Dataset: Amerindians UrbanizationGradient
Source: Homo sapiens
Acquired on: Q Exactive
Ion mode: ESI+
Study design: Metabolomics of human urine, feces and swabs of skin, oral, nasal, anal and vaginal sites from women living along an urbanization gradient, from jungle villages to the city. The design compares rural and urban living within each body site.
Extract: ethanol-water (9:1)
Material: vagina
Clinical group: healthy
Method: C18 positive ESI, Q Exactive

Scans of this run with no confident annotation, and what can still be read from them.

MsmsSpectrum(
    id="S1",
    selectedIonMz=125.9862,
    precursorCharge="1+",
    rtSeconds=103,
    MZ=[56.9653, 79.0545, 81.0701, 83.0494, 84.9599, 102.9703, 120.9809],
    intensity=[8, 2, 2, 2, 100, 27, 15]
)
Likely calcium adduct ion: CaC3H4NO2+.

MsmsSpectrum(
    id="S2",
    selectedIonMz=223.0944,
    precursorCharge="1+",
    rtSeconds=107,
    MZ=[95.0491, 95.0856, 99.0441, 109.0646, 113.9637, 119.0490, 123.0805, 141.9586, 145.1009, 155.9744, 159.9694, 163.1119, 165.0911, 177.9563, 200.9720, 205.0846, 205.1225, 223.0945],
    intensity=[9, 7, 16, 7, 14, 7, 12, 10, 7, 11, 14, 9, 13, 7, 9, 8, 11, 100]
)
Tentative composition C10H16NaO4+. A better scan would help confirm this.

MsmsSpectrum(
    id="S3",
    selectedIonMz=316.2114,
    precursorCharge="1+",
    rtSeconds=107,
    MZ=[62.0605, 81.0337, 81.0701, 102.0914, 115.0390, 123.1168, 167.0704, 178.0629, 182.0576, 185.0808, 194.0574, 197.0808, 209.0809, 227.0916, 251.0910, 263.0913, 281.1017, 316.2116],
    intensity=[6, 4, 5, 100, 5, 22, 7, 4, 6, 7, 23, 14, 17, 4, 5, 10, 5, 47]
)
Ion C16H30NO5+, likely [M+H]+ of C16H29NO5; structure open. A better scan would help confirm this.
Ranked candidates for C16H29NO5 [M+H]+: COC(=O)CCC(=O)OCCN1C(C)(C)CC(O)CC1(C)C 0.40; C=C(CC(=O)OC)OOCCN1C(C)(C)CC(O)CC1(C)C 0.04; something else 0.56
Fragment ions: m/z 62.0605 C2H8NO+; m/z 81.0337 C5H5O+; m/z 81.0701 C6H9+; m/z 102.0914 C5H12NO+; m/z 115.0390 C5H7O3+; m/z 123.1168 C9H15+; m/z 167.0704 C9H11O3+; m/z 185.0808 C9H13O4+; m/z 316.2116 C16H30NO5+ precursor

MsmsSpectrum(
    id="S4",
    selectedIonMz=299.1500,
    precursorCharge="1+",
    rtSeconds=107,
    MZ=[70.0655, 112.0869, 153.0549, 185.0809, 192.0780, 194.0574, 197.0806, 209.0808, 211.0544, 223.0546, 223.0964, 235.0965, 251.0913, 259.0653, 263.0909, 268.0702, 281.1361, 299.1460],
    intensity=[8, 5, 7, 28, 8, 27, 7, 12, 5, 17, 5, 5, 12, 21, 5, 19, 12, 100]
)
Low-mass fragments fit 70.0655 C4H8N+. Often a marker: 70.0655 (proline immonium); isomers are possible.

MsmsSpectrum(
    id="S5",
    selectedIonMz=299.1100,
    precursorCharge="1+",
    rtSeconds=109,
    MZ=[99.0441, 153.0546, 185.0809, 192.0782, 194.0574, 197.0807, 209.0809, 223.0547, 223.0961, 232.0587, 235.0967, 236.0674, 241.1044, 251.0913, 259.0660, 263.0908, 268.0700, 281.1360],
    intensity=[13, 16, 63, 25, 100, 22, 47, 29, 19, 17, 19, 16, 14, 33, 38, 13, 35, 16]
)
No confident match or formula.

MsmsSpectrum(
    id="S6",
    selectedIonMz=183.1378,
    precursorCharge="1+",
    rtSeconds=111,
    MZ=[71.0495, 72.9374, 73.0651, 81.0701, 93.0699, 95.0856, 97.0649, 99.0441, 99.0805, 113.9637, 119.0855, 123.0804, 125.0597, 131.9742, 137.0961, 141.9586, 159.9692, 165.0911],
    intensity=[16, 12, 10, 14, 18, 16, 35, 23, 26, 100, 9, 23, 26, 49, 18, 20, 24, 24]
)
Ion formula C11H19O2+; adduct and structure open. A better scan would help confirm this.

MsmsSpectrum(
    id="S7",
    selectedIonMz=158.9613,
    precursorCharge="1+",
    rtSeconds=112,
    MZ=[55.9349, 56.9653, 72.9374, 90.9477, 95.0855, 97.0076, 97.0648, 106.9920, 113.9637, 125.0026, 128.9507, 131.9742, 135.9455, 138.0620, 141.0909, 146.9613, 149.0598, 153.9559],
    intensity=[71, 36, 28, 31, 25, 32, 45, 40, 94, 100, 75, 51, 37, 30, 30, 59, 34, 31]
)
Likely iron adduct ion: FeC3H5NO3+.

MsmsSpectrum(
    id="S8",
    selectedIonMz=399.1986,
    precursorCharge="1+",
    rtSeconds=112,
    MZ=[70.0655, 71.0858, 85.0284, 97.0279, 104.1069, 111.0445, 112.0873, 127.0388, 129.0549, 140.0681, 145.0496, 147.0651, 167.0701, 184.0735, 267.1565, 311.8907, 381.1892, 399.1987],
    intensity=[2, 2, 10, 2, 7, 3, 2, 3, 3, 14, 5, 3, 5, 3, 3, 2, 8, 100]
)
Losses from the precursor: H2O to 381.1892, C5H8O4 to 267.1565. Low-mass fragments fit 111.0445 C6H7O2+, 104.1069 C5H14NO+, 85.0284 C4H5O2+, 71.0858 C5H11+, 70.0655 C4H8N+. Often a marker: 104.1069 (choline); isomers are possible.

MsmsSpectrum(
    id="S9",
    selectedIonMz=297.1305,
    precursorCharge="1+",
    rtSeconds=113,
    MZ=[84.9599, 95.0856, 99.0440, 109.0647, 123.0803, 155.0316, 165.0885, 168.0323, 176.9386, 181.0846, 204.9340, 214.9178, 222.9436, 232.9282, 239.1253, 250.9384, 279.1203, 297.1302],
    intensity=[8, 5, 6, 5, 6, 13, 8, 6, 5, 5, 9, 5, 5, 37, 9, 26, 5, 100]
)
Losses from the precursor: H2O to 279.1203, C5H8O4 to 165.0885. Low-mass fragments fit 95.0856 C7H11+.

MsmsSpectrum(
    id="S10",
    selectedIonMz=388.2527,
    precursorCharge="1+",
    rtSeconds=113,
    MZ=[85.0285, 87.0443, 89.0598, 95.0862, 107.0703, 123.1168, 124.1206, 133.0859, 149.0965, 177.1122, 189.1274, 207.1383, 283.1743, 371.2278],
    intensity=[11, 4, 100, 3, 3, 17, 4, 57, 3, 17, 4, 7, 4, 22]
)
[M+NH4]+ of C16H34O9, probably Octaethylene glycol, OCCOCCOCCOCCOCCOCCOCCOCCO. Likely class: Organooxygen compounds.
Ranked candidates for C16H34O9 [M+NH4]+: Octaethylene glycol, OCCOCCOCCOCCOCCOCCOCCOCCO 0.73; something else 0.27
Fragment ions: m/z 85.0285 C4H5O2+; m/z 87.0443 C4H7O2+; m/z 89.0598 C4H9O2+; m/z 123.1168 C9H15+; m/z 177.1122 C8H17O4+; m/z 207.1383 C13H19O2+; m/z 371.2278 C16H35O9+

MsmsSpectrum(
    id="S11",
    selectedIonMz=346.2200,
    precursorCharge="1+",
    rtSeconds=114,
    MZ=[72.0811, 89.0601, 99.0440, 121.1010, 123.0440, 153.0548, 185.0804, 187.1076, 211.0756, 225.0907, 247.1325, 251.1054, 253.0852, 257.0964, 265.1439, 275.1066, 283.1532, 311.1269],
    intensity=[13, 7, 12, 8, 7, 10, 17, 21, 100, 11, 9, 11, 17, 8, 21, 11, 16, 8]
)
Tentative composition C17H32NO6+. A better scan would help confirm this. Much of the strong signal is not assigned to this ion.

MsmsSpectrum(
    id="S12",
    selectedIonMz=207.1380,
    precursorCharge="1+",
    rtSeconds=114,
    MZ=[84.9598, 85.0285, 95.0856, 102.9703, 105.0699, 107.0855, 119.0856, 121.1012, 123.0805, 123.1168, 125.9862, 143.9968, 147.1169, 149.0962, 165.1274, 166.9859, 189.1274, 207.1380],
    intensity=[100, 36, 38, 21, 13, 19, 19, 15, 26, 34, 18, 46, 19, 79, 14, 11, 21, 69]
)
Ion formula C13H19O2+; adduct and structure open.
Fragment ions: m/z 85.0285 C4H5O2+; m/z 95.0856 C7H11+; m/z 105.0699 C8H9+; m/z 107.0855 C8H11+; m/z 119.0856 C9H11+; m/z 123.1168 C9H15+; m/z 147.1169 C11H15+; m/z 149.0962 C10H13O+; m/z 165.1274 C11H17O+; m/z 189.1274 C13H17O+; m/z 207.1380 C13H19O2+ precursor

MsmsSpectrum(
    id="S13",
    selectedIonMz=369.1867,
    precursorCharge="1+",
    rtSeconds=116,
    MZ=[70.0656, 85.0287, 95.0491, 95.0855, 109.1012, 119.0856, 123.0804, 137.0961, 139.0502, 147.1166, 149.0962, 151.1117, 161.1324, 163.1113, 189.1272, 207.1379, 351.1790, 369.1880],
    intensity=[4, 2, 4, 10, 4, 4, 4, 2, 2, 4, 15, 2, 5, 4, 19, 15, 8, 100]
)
Formula candidates: C14H29N2O9+ 0.65. Top candidate: [M+H]+ of C14H28N2O9. Assuming C14H29N2O9+: main product ions: 207.1379 C13H19O2+, 189.1272 C13H17O+, 163.1113 C11H15O+, 161.1324 C12H17+, 151.1117 C10H15O+, 149.0962 C10H13O+, 147.1166 C11H15+, 139.0502 C6H7N2O2+, 137.0961 C9H13O+, 119.0856 C9H11+, 109.1012 C8H13+, 95.0855 C7H11+, 95.0491 C6H7O+, 85.0287 C4H5O2+, 70.0656 C4H8N+.

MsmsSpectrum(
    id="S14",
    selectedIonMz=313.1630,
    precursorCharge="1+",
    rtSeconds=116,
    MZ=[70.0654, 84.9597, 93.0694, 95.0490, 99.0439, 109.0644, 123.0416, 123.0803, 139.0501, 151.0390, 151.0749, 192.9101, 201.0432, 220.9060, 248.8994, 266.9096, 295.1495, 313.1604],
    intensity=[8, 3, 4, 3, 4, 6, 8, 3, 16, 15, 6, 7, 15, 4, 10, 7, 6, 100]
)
Low-mass fragments fit 139.0501 C6H7N2O2+, 93.0694 C7H9+, 70.0654 C4H8N+. Often a marker: 70.0654 (proline immonium); isomers are possible.

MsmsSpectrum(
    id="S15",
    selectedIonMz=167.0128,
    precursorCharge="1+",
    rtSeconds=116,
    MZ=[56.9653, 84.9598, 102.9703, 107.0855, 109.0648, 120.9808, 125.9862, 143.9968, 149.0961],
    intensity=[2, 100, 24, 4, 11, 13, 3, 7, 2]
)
Likely inorganic or metal-containing ion.

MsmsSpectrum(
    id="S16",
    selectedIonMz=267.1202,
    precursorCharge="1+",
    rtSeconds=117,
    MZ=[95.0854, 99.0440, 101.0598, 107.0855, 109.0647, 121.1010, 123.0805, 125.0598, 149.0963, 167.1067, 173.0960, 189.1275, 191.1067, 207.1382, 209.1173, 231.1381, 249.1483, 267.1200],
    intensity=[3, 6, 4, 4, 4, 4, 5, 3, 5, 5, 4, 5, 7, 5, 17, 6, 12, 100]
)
Ion C12H20NaO5+, likely [M+Na]+ of C12H20O5; structure open.
Fragment ions: m/z 95.0854 C7H11+; m/z 99.0440 C5H7O2+; m/z 101.0598 C5H9O2+; m/z 107.0855 C8H11+; m/z 109.0647 C7H9O+; m/z 125.0598 C7H9O2+; m/z 149.0963 C10H13O+; m/z 167.1067 C10H15O2+; m/z 173.0960 C12H13O+; m/z 191.1067 C12H15O2+; m/z 209.1173 C12H17O3+; m/z 267.1200 C12H20NaO5+ precursor

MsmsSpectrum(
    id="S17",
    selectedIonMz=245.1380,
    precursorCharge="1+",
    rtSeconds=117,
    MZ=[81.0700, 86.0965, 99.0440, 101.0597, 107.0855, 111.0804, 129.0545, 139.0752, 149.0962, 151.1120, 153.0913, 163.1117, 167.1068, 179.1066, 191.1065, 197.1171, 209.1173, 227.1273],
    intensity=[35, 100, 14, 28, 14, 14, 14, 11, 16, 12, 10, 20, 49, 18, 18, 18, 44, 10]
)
Losses from the precursor: H2O to 227.1273, 2 H2O to 209.1173, 3 H2O to 191.1065. Low-mass fragments fit 107.0855 C8H11+, 86.0965 C5H12N+, 81.0700 C6H9+. Often a marker: 86.0965 (leucine or isoleucine immonium); isomers are possible.

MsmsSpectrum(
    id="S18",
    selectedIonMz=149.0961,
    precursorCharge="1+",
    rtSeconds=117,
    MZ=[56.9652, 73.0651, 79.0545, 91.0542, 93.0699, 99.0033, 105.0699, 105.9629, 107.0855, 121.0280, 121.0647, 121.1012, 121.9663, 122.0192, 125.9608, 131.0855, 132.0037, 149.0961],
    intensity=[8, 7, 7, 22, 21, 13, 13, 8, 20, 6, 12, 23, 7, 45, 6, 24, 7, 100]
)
Ion formula C10H13O+; adduct and structure open.
Fragment ions: m/z 73.0651 C4H9O+; m/z 79.0545 C6H7+; m/z 91.0542 C7H7+; m/z 93.0699 C7H9+; m/z 105.0699 C8H9+; m/z 107.0855 C8H11+; m/z 121.0647 C8H9O+; m/z 131.0855 C10H11+; m/z 149.0961 C10H13O+ precursor

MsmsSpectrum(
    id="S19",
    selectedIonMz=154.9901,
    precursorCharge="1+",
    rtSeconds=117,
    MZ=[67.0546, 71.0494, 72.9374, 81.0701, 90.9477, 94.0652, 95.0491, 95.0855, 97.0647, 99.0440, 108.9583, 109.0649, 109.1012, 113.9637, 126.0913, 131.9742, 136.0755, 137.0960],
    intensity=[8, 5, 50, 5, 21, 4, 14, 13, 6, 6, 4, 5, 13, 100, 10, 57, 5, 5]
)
Likely iron adduct ion: FeC4H7N2O+.

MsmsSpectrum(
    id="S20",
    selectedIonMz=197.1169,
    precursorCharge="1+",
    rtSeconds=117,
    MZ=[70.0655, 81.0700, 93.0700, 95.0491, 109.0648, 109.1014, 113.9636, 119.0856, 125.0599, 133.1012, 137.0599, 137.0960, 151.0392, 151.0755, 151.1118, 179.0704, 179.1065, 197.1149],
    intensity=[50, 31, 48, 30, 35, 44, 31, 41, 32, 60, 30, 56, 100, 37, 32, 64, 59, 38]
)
Losses from the precursor: H2O to 179.1065, CH2O2 to 151.1118, C2H6O to 151.0755, C2H4O2 to 137.0960. Low-mass fragments fit 119.0856 C9H11+, 109.1014 C8H13+, 93.0700 C7H9+, 81.0700 C6H9+.

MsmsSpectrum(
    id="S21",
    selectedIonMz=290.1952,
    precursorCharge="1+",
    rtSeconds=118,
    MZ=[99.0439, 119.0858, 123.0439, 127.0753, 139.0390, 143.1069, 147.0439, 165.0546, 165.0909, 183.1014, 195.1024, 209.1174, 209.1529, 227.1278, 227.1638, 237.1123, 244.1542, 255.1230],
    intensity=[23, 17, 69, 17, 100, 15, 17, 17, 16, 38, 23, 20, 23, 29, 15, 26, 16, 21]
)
Tentative composition C14H28NO5+. A better scan would help confirm this.
Fragment ions: m/z 99.0439 C5H7O2+; m/z 119.0858 C9H11+; m/z 123.0439 C7H7O2+; m/z 127.0753 C7H11O2+; m/z 139.0390 C7H7O3+; m/z 143.1069 C8H15O2+; m/z 147.0439 C9H7O2+; m/z 195.1024 C11H15O3+; m/z 209.1174 C12H17O3+; m/z 209.1529 C13H21O2+; m/z 227.1278 C12H19O4+; m/z 227.1638 C13H23O3+; m/z 244.1542 C12H22NO4+

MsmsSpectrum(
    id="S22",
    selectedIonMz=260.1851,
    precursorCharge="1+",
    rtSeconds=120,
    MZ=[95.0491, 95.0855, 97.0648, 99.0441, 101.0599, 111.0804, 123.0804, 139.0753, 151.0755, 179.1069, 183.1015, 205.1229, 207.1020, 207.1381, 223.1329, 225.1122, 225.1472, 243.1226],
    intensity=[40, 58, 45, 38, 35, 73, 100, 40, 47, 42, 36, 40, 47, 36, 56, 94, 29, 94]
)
Ion C13H26NO4+, likely [M+NH4]+ of C13H22O4; structure open.
Fragment ions: m/z 95.0491 C6H7O+; m/z 95.0855 C7H11+; m/z 97.0648 C6H9O+; m/z 99.0441 C5H7O2+; m/z 101.0599 C5H9O2+; m/z 111.0804 C7H11O+; m/z 139.0753 C8H11O2+; m/z 179.1069 C11H15O2+; m/z 183.1015 C10H15O3+; m/z 207.1381 C13H19O2+; m/z 225.1472 C13H21O3+

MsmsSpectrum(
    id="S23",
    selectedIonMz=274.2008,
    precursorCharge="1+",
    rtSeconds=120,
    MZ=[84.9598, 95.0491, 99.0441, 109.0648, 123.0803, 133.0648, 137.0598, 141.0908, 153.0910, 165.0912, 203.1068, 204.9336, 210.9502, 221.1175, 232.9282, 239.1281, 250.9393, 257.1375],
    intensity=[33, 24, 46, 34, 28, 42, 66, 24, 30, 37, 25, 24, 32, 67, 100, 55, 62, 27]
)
Tentative composition C14H28NO4+. A better scan would help confirm this. Much of the strong signal is not assigned to this ion.

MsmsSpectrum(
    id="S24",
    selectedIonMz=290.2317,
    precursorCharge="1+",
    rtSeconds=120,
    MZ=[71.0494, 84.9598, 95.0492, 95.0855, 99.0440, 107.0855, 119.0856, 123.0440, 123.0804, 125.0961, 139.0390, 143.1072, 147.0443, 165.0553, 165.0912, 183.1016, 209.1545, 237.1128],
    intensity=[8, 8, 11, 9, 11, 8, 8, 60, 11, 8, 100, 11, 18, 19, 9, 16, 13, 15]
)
Tentative composition C15H32NO4+. A better scan would help confirm this.

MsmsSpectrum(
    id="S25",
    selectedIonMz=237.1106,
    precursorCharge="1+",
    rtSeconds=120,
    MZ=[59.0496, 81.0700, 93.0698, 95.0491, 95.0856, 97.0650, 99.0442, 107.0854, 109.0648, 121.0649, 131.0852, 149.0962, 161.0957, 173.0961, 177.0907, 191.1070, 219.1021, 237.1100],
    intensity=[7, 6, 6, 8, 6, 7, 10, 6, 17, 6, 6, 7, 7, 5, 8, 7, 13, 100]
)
Ion C11H18NaO4+, likely [M+Na]+ of C11H18O4; structure open. This ion alone may not settle the call.
Fragment ions: m/z 59.0496 C3H7O+; m/z 81.0700 C6H9+; m/z 93.0698 C7H9+; m/z 95.0491 C6H7O+; m/z 95.0856 C7H11+; m/z 97.0650 C6H9O+; m/z 99.0442 C5H7O2+; m/z 107.0854 C8H11+; m/z 109.0648 C7H9O+; m/z 121.0649 C8H9O+; m/z 131.0852 C10H11+; m/z 149.0962 C10H13O+; m/z 161.0957 C11H13O+; m/z 177.0907 C11H13O2+; m/z 237.1100 C11H18NaO4+ precursor
